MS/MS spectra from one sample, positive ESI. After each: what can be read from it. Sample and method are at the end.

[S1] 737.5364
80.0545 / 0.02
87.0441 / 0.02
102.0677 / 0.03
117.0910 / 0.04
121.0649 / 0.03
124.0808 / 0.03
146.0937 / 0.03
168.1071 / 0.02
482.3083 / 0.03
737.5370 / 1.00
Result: Probably HexCer 34:2;O3, C40H75NO9, as [M+Na]+. The selected precursor is its M+1 isotope peak. RT = 6.3 min

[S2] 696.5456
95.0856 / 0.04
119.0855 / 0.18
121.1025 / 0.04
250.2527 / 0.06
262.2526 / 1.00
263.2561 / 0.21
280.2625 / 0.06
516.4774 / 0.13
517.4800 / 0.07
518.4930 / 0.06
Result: Tentatively the lipid HexCer 34:3;O2 (C40H73NO8, [M+H]+). RT = 6.3 min.
Annotated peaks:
- 95.0856 C7H11+
- 119.0855 C9H11+
- 250.2527 C17H32N+
- 262.2526 C18H32N+
- 280.2625 C18H34NO+
- 516.4774 C34H62NO2+ loss of C6H12O6
- 517.4800 C31H65O5+ loss of C9H9NO3
- 518.4930 C34H64NO2+ loss of C6H10O6

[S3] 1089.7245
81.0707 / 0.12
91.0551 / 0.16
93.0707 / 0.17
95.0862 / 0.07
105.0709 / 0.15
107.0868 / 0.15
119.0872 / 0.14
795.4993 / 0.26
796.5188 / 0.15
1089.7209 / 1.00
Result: By mass alone: 95.0862 C7H11+, 93.0707 C7H9+, 91.0551 C7H7+, 81.0707 C6H9+. Often a marker: 91.0551 (benzyl or tropylium); isomers are possible. RT = 6.3 min

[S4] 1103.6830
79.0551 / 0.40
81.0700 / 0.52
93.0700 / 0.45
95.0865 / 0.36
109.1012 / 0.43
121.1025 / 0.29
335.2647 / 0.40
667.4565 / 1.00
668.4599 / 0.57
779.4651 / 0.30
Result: By mass alone: 109.1012 C8H13+, 93.0700 C7H9+, 81.0700 C6H9+, 79.0551 C6H7+. RT = 6.3 min

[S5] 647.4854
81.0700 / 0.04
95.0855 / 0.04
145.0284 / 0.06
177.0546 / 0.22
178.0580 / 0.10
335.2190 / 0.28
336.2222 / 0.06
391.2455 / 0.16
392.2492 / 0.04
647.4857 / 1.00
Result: Ion C37H68NaO7+, likely [M+Na]+ of C37H68O7; structure open. RT = 6.3 min.
Annotated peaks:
- 81.0700 C6H9+
- 95.0855 C7H11+
- 145.0284 C9H5O2+
- 177.0546 C10H9O3+
- 335.2190 C18H32NaO4+
- 391.2455 C21H36NaO5+
- 647.4857 C37H68NaO7+ precursor

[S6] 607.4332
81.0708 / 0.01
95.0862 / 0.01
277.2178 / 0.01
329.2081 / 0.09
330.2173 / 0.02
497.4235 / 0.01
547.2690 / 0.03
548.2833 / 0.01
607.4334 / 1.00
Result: Ion formula probably C37H60NaO5+. RT = 6.3 min.
Annotated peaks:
- 81.0708 C6H9+
- 95.0862 C7H11+
- 329.2081 C19H30NaO3+
- 607.4334 C37H60NaO5+ precursor

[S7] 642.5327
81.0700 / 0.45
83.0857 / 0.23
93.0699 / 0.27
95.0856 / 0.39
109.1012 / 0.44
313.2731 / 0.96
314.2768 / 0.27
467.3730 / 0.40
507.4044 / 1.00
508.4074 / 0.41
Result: Ion formula probably C37H72NO7+. RT = 6.4 min.
Annotated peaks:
- 81.0700 C6H9+
- 83.0857 C6H11+
- 93.0699 C7H9+
- 95.0856 C7H11+
- 109.1012 C8H13+
- 313.2731 C19H37O3+
- 467.3730 C28H51O5+ loss of C9H21NO2

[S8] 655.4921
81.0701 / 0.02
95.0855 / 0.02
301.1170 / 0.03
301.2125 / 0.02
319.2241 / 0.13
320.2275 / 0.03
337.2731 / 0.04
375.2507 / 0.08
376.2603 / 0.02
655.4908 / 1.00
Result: Ion C39H68NaO6+, likely [M+Na]+ of C39H68O6; structure open. RT = 6.4 min.
Annotated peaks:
- 81.0701 C6H9+
- 95.0855 C7H11+
- 301.2125 C18H30NaO2+
- 319.2241 C18H32NaO3+
- 375.2507 C21H36NaO4+
- 655.4908 C39H68NaO6+ precursor

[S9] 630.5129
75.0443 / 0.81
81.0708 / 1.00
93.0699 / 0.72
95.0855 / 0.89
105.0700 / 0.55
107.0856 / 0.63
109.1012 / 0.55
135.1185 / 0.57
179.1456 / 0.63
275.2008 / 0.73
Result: Ion C39H68NO5+, likely [M+NH4]+ of C39H64O5; structure open. RT = 6.4 min.
Annotated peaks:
- 75.0443 C3H7O2+
- 81.0708 C6H9+
- 93.0699 C7H9+
- 95.0855 C7H11+
- 105.0700 C8H9+
- 107.0856 C8H11+
- 109.1012 C8H13+
- 275.2008 C18H27O2+

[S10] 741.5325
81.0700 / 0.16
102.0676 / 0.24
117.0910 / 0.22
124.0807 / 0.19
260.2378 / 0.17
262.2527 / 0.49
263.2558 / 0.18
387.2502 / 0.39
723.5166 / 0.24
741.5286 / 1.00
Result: By mass alone: 117.0910 C6H13O2+, 81.0700 C6H9+. RT = 6.4 min

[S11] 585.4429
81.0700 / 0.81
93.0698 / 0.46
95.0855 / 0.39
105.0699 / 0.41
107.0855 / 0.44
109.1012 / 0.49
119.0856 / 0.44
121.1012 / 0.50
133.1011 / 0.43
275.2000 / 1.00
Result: By mass alone: 133.1011 C10H13+, 119.0856 C9H11+, 109.1012 C8H13+, 107.0855 C8H11+, 105.0699 C8H9+, 95.0855 C7H11+, 93.0698 C7H9+, 81.0700 C6H9+. Candidate ion formulas, none certain: C37H62O3P+ (score 0.09, explains 96%). RT = 6.4 min

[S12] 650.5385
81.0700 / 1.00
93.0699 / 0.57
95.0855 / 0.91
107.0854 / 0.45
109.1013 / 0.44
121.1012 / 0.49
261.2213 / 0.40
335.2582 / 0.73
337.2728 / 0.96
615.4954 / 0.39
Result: Ion formula probably C39H72NO6+. RT = 6.4 min.
Annotated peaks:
- 81.0700 C6H9+
- 93.0699 C7H9+
- 95.0855 C7H11+
- 107.0854 C8H11+
- 109.1013 C8H13+
- 261.2213 C18H29O+
- 335.2582 C21H35O3+
- 337.2728 C21H37O3+
- 615.4954 C39H67O5+ loss of H2O + NH3

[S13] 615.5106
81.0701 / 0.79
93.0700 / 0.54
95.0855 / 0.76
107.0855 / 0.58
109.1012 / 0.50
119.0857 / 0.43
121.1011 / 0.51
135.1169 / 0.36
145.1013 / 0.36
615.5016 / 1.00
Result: By mass alone: 145.1013 C11H13+, 135.1169 C10H15+, 119.0857 C9H11+, 109.1012 C8H13+, 107.0855 C8H11+, 95.0855 C7H11+, 93.0700 C7H9+, 81.0701 C6H9+. Candidate ion formulas, none certain: C41H68NaO2+ (score 0.38, explains 92%). RT = 6.4 min

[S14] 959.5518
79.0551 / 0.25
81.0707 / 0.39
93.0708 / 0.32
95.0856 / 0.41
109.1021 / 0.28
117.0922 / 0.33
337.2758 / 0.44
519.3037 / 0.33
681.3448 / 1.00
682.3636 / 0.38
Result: Ion formula probably C49H84O16P+. RT = 6.4 min.
Annotated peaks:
- 79.0551 C6H7+
- 81.0707 C6H9+
- 93.0708 C7H9+
- 95.0856 C7H11+
- 109.1021 C8H13+

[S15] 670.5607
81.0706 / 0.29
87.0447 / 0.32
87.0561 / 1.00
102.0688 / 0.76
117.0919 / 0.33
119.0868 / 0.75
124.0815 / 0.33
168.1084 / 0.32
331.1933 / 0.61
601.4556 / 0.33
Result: Ion formula probably C39H76NO7+. RT = 6.4 min

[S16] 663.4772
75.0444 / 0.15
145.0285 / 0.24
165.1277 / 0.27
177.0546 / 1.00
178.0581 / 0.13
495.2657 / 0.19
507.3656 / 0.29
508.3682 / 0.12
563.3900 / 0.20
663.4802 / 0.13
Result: By mass alone: 165.1277 C11H17O+, 75.0444 C3H7O2+. RT = 6.4 min

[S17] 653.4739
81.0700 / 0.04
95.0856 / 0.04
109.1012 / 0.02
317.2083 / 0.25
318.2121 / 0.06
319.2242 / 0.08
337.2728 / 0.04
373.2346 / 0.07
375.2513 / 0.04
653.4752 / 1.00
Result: Ion C39H66NaO6+, likely [M+Na]+ of C39H66O6; structure open. RT = 6.4 min.
Annotated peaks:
- 81.0700 C6H9+
- 95.0856 C7H11+
- 109.1012 C8H13+
- 317.2083 C18H30NaO3+
- 319.2242 C18H32NaO3+
- 373.2346 C21H34NaO4+
- 653.4752 C39H66NaO6+ precursor

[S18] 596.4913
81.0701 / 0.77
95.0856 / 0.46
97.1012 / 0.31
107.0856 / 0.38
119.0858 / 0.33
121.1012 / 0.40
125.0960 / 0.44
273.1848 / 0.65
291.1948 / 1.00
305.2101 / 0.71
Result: By mass alone: 119.0858 C9H11+, 107.0856 C8H11+, 97.1012 C7H13+, 95.0856 C7H11+, 81.0701 C6H9+. RT = 6.4 min

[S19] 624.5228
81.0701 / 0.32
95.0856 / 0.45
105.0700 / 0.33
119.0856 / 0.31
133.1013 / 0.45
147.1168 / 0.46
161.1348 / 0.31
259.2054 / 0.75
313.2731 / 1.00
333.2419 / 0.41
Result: Ion formula probably C37H70NO6+. RT = 6.4 min.
Annotated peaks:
- 81.0701 C6H9+
- 95.0856 C7H11+
- 105.0700 C8H9+
- 119.0856 C9H11+
- 133.1013 C10H13+
- 147.1168 C11H15+
- 259.2054 C18H27O+
- 313.2731 C19H37O3+
- 333.2419 C21H33O3+

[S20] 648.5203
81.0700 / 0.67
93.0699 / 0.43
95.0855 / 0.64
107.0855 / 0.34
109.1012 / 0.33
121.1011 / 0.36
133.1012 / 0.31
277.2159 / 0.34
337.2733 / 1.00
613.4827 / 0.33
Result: Ion formula probably C39H70NO6+. RT = 6.4 min.
Annotated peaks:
- 81.0700 C6H9+
- 93.0699 C7H9+
- 95.0855 C7H11+
- 107.0855 C8H11+
- 109.1012 C8H13+
- 133.1012 C10H13+
- 277.2159 C18H29O2+
- 337.2733 C21H37O3+
- 613.4827 C39H65O5+ loss of H2O + NH3

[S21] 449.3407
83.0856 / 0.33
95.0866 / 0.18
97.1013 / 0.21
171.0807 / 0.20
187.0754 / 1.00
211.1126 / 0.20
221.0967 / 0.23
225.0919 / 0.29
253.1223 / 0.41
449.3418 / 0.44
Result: Ion C31H45O2+, likely [M+H]+ of C31H44O2; structure open. Class: Prenol lipids. RT = 6.4 min.
Chance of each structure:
- CC(=CCC1=C(C)C(=O)c2ccccc2C1=O)CCC=C(C)CCCC(C)CCCC(C)C as [M+H]+, p=0.30
- CC1=C(C=CC(C)(O)CCCC(C)CCCC(C)CCCC(C)C)C(=O)c2ccccc2C1=O as [M+H-H2O]+, p=0.04
- none of these, p=0.66
Annotated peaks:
- 83.0856 C6H11+
- 97.1013 C7H13+
- 171.0807 C12H11O+
- 187.0754 C12H11O2+
- 211.1126 C15H15O+
- 221.0967 C16H13O+
- 225.0919 C15H13O2+
- 253.1223 C17H17O2+ loss of C14H28
- 449.3418 C31H45O2+ precursor

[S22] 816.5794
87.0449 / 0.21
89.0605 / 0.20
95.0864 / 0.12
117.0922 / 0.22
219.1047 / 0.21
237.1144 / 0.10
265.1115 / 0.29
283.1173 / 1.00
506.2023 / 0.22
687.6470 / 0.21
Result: By mass alone: 95.0864 C7H11+, 89.0605 C4H9O2+, 87.0449 C4H7O2+. Often a marker: 89.0605 (polyethylene glycol unit); isomers are possible. RT = 6.4 min

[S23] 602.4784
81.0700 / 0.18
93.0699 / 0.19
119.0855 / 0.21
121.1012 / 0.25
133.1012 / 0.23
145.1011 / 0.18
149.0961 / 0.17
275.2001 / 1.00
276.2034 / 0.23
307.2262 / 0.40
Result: Ion formula probably C37H64NO5+. RT = 6.4 min.
Annotated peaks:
- 81.0700 C6H9+
- 93.0699 C7H9+
- 119.0855 C9H11+
- 133.1012 C10H13+
- 145.1011 C11H13+
- 149.0961 C10H13O+
- 275.2001 C18H27O2+
- 307.2262 C19H31O3+

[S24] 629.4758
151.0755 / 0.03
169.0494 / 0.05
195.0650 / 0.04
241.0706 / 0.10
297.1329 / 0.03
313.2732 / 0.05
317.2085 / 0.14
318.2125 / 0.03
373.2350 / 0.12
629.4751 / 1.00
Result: Ion formula probably C37H66NaO6+. RT = 6.5 min.
Annotated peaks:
- 151.0755 C9H11O2+
- 169.0494 C8H9O4+
- 195.0650 C10H11O4+
- 241.0706 C11H13O6+
- 297.1329 C15H21O6+
- 313.2732 C19H37O3+
- 317.2085 C18H30NaO3+
- 373.2350 C21H34NaO4+
- 629.4751 C37H66NaO6+ precursor

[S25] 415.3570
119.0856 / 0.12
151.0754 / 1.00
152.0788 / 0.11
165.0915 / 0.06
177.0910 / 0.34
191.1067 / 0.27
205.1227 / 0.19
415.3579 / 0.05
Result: Ion formula probably C28H47O2+. RT = 6.5 min.
Chance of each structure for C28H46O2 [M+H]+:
- CC(C)=CCCC(C)CCCC(C)CCCC1(C)CCc2cc(O)c(C)c(C)c2O1, p=0.28
- CC(C)=CCCC(C)CCCC(C)CCCC1(C)CCc2c(C)c(O)cc(C)c2O1, p=0.13
- none of these, p=0.59
Annotated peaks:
- 119.0856 C9H11+
- 151.0754 C9H11O2+
- 165.0915 C10H13O2+
- 177.0910 C11H13O2+
- 191.1067 C12H15O2+
- 205.1227 C13H17O2+
- 415.3579 C28H47O2+ precursor

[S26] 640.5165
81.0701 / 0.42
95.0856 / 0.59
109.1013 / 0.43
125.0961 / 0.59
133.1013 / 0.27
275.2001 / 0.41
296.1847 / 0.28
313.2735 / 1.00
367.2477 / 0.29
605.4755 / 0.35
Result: Ion formula probably C37H70NO7+. RT = 6.5 min.
Annotated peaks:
- 81.0701 C6H9+
- 95.0856 C7H11+
- 109.1013 C8H13+
- 125.0961 C8H13O+
- 133.1013 C10H13+
- 275.2001 C18H27O2+
- 296.1847 C16H26NO4+
- 313.2735 C19H37O3+
- 367.2477 C21H35O5+
- 605.4755 C37H65O6+ loss of H2O + NH3

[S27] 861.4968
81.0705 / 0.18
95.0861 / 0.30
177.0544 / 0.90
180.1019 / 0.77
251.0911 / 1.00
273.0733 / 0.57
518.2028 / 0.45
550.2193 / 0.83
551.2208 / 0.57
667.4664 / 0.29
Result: By mass alone: 95.0861 C7H11+, 81.0705 C6H9+. RT = 6.5 min

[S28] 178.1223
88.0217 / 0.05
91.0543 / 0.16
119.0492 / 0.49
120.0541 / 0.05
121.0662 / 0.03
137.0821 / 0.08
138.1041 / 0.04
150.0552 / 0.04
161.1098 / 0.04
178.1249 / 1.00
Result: Losses from the precursor: C3H9N to 119.0492. By mass alone: 91.0543 C7H7+. Often a marker: 91.0543 (benzyl or tropylium); isomers are possible. Candidate ion formulas, none certain: C11H16NO+ (score 0.35, explains 42%). RT = 6.5 min

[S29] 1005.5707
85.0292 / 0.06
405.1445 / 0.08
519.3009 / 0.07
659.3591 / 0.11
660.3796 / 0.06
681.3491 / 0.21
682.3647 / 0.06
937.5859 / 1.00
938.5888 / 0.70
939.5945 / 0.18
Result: By mass alone: 85.0292 C4H5O2+. RT = 6.5 min

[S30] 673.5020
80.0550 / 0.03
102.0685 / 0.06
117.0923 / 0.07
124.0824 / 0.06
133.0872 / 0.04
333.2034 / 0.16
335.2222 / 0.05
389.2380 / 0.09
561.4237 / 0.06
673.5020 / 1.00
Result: Ion formula probably C39H70NaO7+. This ion alone may not settle the call. RT = 6.5 min

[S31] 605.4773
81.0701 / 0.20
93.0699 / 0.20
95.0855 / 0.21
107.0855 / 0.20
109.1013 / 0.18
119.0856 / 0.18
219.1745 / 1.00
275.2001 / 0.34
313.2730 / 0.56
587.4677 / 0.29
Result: Ion formula probably C37H65O6+. RT = 6.5 min.
Annotated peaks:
- 81.0701 C6H9+
- 93.0699 C7H9+
- 95.0855 C7H11+
- 107.0855 C8H11+
- 109.1013 C8H13+
- 119.0856 C9H11+
- 219.1745 C15H23O+
- 275.2001 C18H27O2+
- 313.2730 C19H37O3+
- 587.4677 C37H63O5+ loss of H2O

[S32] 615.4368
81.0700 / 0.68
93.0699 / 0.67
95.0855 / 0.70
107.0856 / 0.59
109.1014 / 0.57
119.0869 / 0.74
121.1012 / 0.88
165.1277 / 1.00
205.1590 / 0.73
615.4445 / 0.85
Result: By mass alone: 165.1277 C11H17O+, 109.1014 C8H13+, 107.0856 C8H11+, 95.0855 C7H11+, 93.0699 C7H9+, 81.0700 C6H9+. RT = 6.5 min

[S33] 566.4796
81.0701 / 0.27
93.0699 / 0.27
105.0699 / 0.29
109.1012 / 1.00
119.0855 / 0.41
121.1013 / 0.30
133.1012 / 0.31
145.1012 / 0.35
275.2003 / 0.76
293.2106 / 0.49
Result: Ion C34H64NO5+, likely [M+NH4]+ of C34H60O5; structure open. RT = 6.5 min.
Annotated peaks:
- 81.0701 C6H9+
- 93.0699 C7H9+
- 105.0699 C8H9+
- 109.1012 C8H13+
- 119.0855 C9H11+
- 133.1012 C10H13+
- 145.1012 C11H13+
- 275.2003 C18H27O2+
- 293.2106 C18H29O3+

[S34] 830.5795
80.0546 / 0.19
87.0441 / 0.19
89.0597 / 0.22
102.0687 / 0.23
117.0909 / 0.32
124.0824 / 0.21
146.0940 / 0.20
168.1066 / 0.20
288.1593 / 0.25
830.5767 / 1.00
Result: By mass alone: 89.0597 C4H9O2+, 87.0441 C4H7O2+. Often a marker: 89.0597 (polyethylene glycol unit); isomers are possible. RT = 6.5 min

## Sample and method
Organism or sample type: Zea mays with Bacillus subtilis
MS platform: Q-Exactive
Preparation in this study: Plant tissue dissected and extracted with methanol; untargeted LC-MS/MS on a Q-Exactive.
Treatment: Bacillus subtilis inoculation
Extract: methanol
Material: corn plant tissue
Title: Corn-Bacillus Interaction V
Repository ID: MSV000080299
